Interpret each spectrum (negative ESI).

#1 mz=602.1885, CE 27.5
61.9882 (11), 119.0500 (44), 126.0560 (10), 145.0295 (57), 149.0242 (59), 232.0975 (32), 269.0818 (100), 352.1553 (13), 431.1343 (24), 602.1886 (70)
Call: By mass alone: 126.0560 C6H8NO2-, 119.0500 C8H7O-.

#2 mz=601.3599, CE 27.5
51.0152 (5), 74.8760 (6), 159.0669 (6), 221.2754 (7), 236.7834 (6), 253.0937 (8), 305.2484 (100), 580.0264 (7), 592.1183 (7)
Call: Ion formula probably C31H53O11-.
Fragment ions: m/z 305.2484 C20H33O2-; m/z 253.0937 C9H17O8-; m/z 159.0669 C7H11O4-

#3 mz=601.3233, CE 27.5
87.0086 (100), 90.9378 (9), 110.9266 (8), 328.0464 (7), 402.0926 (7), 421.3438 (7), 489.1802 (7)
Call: Ion formula probably C30H49O12-.
Fragment ions: m/z 87.0086 C3H3O3-

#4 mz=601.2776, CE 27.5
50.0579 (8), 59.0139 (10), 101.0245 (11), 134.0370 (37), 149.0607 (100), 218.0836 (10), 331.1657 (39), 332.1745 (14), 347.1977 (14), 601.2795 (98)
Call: By mass alone: 101.0245 C4H5O3-, 59.0139 C2H3O2-.

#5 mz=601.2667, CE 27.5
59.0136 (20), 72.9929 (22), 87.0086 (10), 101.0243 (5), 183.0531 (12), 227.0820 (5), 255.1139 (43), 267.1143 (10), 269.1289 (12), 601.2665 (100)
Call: By mass alone: 101.0243 C4H5O3-, 87.0086 C3H3O3-, 72.9929 C2HO3-, 59.0136 C2H3O2-.

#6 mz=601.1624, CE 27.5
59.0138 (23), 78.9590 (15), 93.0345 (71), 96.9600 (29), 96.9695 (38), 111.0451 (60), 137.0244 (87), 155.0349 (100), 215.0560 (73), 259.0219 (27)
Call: By mass alone: 111.0451 C6H7O2-, 93.0345 C6H5O-, 59.0138 C2H3O2-. Possible markers: 93.0345 (phenolate).

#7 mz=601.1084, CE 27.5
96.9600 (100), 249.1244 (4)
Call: Likely inorganic or metal-containing ion.

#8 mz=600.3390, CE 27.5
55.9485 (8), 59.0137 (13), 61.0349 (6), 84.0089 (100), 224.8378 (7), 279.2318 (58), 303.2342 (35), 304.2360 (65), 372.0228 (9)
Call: By mass alone: 84.0089 C3H2NO2-, 59.0137 C2H3O2-.

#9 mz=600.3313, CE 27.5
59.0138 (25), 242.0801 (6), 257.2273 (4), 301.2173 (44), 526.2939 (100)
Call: Candidate ion formulas, none certain: C30H51NO9P- (score 0.84, explains 90%). If right, neutral C30H52NO9P, [M-H]-. If C30H51NO9P-: assigned ions: 526.2939 C27H45NO7P-, 301.2173 C20H29O2-, 257.2273 C19H29-, 242.0801 C7H17NO6P-, 59.0138 C2H3O2-.

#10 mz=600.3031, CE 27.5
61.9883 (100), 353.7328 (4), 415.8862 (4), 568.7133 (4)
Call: Ion formula probably C29H46NO12-.

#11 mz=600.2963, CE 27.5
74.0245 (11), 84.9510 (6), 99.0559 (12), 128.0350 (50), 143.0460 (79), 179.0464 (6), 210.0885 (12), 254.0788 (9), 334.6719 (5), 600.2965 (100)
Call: Candidate ion formulas, none certain: C28H46N3O9S- (score 0.46, explains 70%). By mass alone: 143.0460 C5H7N2O3-, 128.0350 C5H6NO3-, 74.0245 C2H4NO2-.

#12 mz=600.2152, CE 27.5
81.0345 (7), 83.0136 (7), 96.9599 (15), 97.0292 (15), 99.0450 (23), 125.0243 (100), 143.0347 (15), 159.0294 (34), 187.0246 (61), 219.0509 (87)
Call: By mass alone: 125.0243 C6H5O3-, 99.0450 C5H7O2-, 83.0136 C4H3O2-, 81.0345 C5H5O-.

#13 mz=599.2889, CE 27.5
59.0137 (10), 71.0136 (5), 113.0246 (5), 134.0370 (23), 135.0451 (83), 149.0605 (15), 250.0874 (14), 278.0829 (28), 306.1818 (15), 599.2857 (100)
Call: By mass alone: 113.0246 C5H5O3-, 71.0136 C3H3O2-, 59.0137 C2H3O2-.

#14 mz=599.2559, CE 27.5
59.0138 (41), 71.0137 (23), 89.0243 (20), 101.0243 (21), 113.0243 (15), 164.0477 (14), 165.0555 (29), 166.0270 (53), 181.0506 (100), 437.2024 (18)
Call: Ion formula probably C25H43O16-.
Fragment ions: m/z 437.2024 C19H33O11-; m/z 181.0506 C9H9O4-; m/z 166.0270 C8H6O4-•; m/z 165.0555 C9H9O3-; m/z 164.0477 C9H8O3-•; m/z 113.0243 C5H5O3-; m/z 101.0243 C4H5O3-; m/z 89.0243 C3H5O3-; m/z 71.0137 C3H3O2-; m/z 59.0138 C2H3O2-

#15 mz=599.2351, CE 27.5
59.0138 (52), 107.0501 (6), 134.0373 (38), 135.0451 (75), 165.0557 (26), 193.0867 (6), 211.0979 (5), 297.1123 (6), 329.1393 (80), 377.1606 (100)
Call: Ion formula probably C28H39O14-.
Fragment ions: m/z 377.1606 C20H25O7-; m/z 329.1393 C19H21O5-; m/z 211.0979 C11H15O4-; m/z 193.0867 C11H13O3-; m/z 165.0557 C9H9O3-; m/z 135.0451 C8H7O2-; m/z 134.0373 C8H6O2-•; m/z 107.0501 C7H7O-; m/z 59.0138 C2H3O2-

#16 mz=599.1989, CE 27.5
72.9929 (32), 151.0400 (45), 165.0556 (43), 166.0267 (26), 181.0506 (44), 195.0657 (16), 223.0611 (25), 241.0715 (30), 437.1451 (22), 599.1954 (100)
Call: Losses from the precursor: C6H10O5 to 437.1451. By mass alone: 72.9929 C2HO3-.

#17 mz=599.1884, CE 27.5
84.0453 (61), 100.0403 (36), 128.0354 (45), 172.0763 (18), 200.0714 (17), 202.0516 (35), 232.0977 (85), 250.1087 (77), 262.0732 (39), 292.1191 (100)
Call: Candidate ion formulas, none certain: C29H31N2O12- (score 0.29, explains 95%). By mass alone: 128.0354 C5H6NO3-, 100.0403 C4H6NO2-, 84.0453 C4H6NO-.

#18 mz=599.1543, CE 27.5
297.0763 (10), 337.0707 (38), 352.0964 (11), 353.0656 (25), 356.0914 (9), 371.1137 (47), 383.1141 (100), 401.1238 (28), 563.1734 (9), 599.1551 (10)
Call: Ion formula probably C27H32ClO13-.
Candidates for C27H32O13 [M+Cl]-, with the chance of each: Cascaroside D, Cc1cc(O)c2c(c1)C(C1OC(CO)C(O)C(O)C1O)c1cccc(OC3OC(CO)C(O)C(O)C3O)c1C2=O (0.17); other (0.83)
Fragment ions: m/z 599.1551 C27H32ClO13- precursor; m/z 383.1141 C21H19O7-; m/z 371.1137 C20H19O7-; m/z 353.0656 C13H18ClO9-; m/z 352.0964 C20H16O6-•; m/z 337.0707 C13H18ClO8-; m/z 297.0763 C11H18ClO7-

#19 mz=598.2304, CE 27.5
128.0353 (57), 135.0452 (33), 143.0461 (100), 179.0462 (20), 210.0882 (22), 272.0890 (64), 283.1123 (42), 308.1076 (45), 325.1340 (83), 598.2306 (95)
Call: Candidate ion formulas, none certain: C32H32N5O7- (score 0.08, explains 94%). By mass alone: 143.0461 C5H7N2O3-, 128.0353 C5H6NO3-.

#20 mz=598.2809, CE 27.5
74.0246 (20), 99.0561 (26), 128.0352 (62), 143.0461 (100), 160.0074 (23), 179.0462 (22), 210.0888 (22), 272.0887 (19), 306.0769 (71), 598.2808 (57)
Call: Ion C28H44N3O9S-, likely [M-H]- of C28H45N3O9S; structure open.
Fragment ions: m/z 598.2808 C28H44N3O9S- precursor; m/z 272.0887 C10H14N3O6-; m/z 210.0888 C9H12N3O3-; m/z 179.0462 C8H7N2O3-; m/z 160.0074 C5H6NO3S-; m/z 143.0461 C5H7N2O3-; m/z 128.0352 C5H6NO3-; m/z 99.0561 C4H7N2O-; m/z 74.0246 C2H4NO2-

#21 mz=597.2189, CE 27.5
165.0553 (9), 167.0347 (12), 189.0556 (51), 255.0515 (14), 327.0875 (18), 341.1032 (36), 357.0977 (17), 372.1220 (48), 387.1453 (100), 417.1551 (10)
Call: Ion C28H37O14-, likely [M-H]- of C28H38O14; structure open.
Fragment ions: m/z 417.1551 C22H25O8-; m/z 387.1453 C21H23O7-; m/z 372.1220 C20H20O7-•; m/z 357.0977 C19H17O7-; m/z 341.1032 C19H17O6-; m/z 327.0875 C18H15O6-; m/z 255.0515 C11H11O7-; m/z 189.0556 C11H9O3-; m/z 167.0347 C8H7O4-; m/z 165.0553 C9H9O3-

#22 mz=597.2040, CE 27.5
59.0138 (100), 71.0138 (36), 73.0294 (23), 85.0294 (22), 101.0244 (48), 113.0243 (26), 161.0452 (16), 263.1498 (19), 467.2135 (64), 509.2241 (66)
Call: Ion formula probably C24H37O17-.
Fragment ions: m/z 509.2241 C22H37O13-; m/z 467.2135 C20H35O12-; m/z 263.1498 C12H23O6-; m/z 161.0452 C6H9O5-; m/z 113.0243 C5H5O3-; m/z 101.0244 C4H5O3-; m/z 85.0294 C4H5O2-; m/z 73.0294 C3H5O2-; m/z 71.0138 C3H3O2-; m/z 59.0138 C2H3O2-

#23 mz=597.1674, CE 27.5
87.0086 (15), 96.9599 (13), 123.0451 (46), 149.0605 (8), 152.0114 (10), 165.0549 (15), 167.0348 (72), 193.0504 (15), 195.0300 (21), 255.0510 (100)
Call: Ion formula probably C23H33O18-. Likely class: Prenol lipids.
Fragment ions: m/z 255.0510 C11H11O7-; m/z 195.0300 C9H7O5-; m/z 193.0504 C10H9O4-; m/z 167.0348 C8H7O4-; m/z 152.0114 C7H4O4-•; m/z 149.0605 C9H9O2-; m/z 123.0451 C7H7O2-; m/z 87.0086 C3H3O3-

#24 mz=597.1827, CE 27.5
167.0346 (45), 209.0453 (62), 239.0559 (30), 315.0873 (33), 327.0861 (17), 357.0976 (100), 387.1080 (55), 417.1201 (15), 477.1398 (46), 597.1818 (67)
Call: [M-H]- of C27H34O15; best candidate, uncertain: Phloretin + C-Hex, C-Hex, O=C(CCc1ccc(O)cc1)c1c(O)c(C2OC(CO)C(O)C(O)C2O)c(O)c(C2OC(CO)C(O)C(O)C2O)c1O.
Candidates for C27H34O15 [M-H]-, with the chance of each: Phloretin + C-Hex, C-Hex, O=C(CCc1ccc(O)cc1)c1c(O)c(C2OC(CO)C(O)C(O)C2O)c(O)c(C2OC(CO)C(O)C(O)C2O)c1O (0.52); other (0.48)
Fragment ions: m/z 597.1818 C27H33O15- precursor; m/z 477.1398 C23H25O11-; m/z 417.1201 C21H21O9-; m/z 387.1080 C20H19O8-; m/z 357.0976 C19H17O7-; m/z 315.0873 C17H15O6-; m/z 239.0559 C11H11O6-; m/z 209.0453 C10H9O5-; m/z 167.0346 C8H7O4-

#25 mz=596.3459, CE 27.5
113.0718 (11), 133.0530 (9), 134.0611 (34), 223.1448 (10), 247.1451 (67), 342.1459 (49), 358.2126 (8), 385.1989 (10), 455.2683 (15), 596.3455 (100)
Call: Ion formula probably C32H46N5O6-.
Candidates for C32H47N5O6 [M-H]-, with the chance of each: Zizyphine F, CCC(C)C(NC(=O)C(C(C)CC)N(C)C)C(=O)N1CCC2Oc3ccc(c(O)c3)C=CNC(=O)C3CCCN3C(=O)C21 (0.12); other (0.88)
Fragment ions: m/z 596.3455 C32H46N5O6- precursor; m/z 358.2126 C17H30N2O6-•; m/z 342.1459 C18H20N3O4-; m/z 247.1451 C14H19N2O2-; m/z 223.1448 C12H19N2O2-; m/z 134.0611 C8H8NO-; m/z 133.0530 C6H5N4-; m/z 113.0718 C5H9N2O-

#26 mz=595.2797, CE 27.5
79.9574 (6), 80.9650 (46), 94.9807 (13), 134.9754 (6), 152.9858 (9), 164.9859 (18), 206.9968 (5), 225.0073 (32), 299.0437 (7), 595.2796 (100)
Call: A weak lead: SQMG 18:2;O, C27H48O12S, [M-H]-.
Fragment ions: m/z 595.2796 C27H47O12S- precursor; m/z 225.0073 C6H9O7S-; m/z 206.9968 C6H7O6S-; m/z 164.9859 C4H5O5S-; m/z 152.9858 C3H5O5S-; m/z 134.9754 C3H3O4S-; m/z 94.9807 CH3O3S-; m/z 80.9650 HO3S-

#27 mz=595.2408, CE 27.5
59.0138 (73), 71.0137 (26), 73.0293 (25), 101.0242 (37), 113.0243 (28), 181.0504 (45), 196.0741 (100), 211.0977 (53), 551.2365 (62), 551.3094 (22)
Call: Ion formula probably C29H39O13-.
Fragment ions: m/z 211.0977 C11H15O4-; m/z 196.0741 C10H12O4-•; m/z 181.0504 C9H9O4-; m/z 113.0243 C5H5O3-; m/z 101.0242 C4H5O3-; m/z 73.0293 C3H5O2-; m/z 71.0137 C3H3O2-; m/z 59.0138 C2H3O2-

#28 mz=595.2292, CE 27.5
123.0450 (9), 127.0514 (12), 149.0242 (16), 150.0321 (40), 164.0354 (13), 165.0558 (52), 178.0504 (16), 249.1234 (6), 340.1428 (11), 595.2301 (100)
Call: By mass alone: 127.0514 C5H7N2O2-, 123.0450 C7H7O2-.

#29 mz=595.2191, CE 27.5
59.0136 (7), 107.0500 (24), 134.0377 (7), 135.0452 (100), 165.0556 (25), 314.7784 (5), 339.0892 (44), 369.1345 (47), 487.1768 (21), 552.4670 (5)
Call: Ion formula probably C32H35O11-.
Fragment ions: m/z 487.1768 C29H27O7-; m/z 369.1345 C21H21O6-; m/z 339.0892 C19H15O6-; m/z 165.0556 C9H9O3-; m/z 135.0452 C8H7O2-; m/z 107.0500 C7H7O-; m/z 59.0136 C2H3O2-

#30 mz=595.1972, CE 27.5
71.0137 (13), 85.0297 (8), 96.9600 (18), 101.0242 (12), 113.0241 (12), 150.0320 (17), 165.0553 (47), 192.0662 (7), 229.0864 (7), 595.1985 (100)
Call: By mass alone: 113.0241 C5H5O3-, 101.0242 C4H5O3-, 85.0297 C4H5O2-, 71.0137 C3H3O2-. Possible markers: 113.0241 (hexuronic acid or hexose fragment).

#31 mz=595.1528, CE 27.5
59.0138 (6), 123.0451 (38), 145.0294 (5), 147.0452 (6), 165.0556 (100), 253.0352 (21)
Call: By mass alone: 123.0451 C7H7O2-, 59.0138 C2H3O2-.

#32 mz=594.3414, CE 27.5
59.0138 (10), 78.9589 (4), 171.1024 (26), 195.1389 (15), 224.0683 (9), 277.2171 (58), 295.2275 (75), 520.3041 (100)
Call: A weak lead: LPC 18:2;O, C26H50NO8P, [M+CH3COO]-.
Fragment ions: m/z 520.3041 C25H47NO8P-; m/z 295.2275 C18H31O3-; m/z 277.2171 C18H29O2-; m/z 195.1389 C12H19O2-; m/z 171.1024 C9H15O3-; m/z 78.9589 O3P-; m/z 59.0138 C2H3O2-

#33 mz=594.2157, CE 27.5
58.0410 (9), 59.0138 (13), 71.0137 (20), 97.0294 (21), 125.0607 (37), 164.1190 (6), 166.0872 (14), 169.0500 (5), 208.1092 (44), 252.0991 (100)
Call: By mass alone: 125.0607 C7H9O2-, 97.0294 C5H5O2-, 71.0137 C3H3O2-, 59.0138 C2H3O2-.

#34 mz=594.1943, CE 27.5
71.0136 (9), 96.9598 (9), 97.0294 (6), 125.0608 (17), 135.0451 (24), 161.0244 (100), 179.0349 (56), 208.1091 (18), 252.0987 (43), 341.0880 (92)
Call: Candidate ion formulas, none certain: C26H32N3O13- (score 0.14, explains 89%). By mass alone: 125.0608 C7H9O2-, 97.0294 C5H5O2-, 71.0136 C3H3O2-.

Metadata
Study organism: Selaginella moellendorffii
Instrument: Q Exactive
Title: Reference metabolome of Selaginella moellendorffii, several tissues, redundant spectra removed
